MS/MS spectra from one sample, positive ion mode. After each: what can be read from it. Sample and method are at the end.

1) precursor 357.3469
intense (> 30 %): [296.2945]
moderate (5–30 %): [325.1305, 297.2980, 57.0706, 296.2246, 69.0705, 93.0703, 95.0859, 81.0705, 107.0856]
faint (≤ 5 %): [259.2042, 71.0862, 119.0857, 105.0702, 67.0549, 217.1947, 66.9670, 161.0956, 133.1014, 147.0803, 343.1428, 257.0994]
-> Composition C21H45N2O2+; not identified further. This scan alone may not settle the call. It comes off at 33.7 min.

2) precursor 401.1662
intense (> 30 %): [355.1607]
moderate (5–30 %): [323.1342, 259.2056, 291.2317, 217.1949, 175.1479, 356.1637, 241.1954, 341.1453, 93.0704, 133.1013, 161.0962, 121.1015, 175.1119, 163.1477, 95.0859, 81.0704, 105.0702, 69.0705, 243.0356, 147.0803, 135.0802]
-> Neutral losses: C2H4O2 to 341.1453. Small ions: 133.1013 C10H13+, 121.1015 C9H13+, 105.0702 C8H9+, 95.0859 C7H11+, 93.0704 C7H9+, 81.0704 C6H9+, 69.0705 C5H9+. It comes off at 33.7 min.

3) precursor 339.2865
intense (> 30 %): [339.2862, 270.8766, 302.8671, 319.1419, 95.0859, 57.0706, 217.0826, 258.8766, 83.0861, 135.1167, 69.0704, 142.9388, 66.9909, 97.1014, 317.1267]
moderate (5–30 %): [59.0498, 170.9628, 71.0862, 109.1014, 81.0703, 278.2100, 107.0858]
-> Small ions: 135.1167 C10H15+, 109.1014 C8H13+, 107.0858 C8H11+, 97.1014 C7H13+, 95.0859 C7H11+, 83.0861 C6H11+, 81.0703 C6H9+, 71.0862 C5H11+, 69.0704 C5H9+, 59.0498 C3H7O+, 57.0706 C4H9+. It comes off at 33.7 min.

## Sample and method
Source: Bathymodiolus gladius
Mass spectrometer: Q Exactive
Preparation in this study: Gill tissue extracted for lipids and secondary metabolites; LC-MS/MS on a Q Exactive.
Run details: material: gill tissue
Title: Bathymodiolus comp
Keywords: metabolomics
Accession: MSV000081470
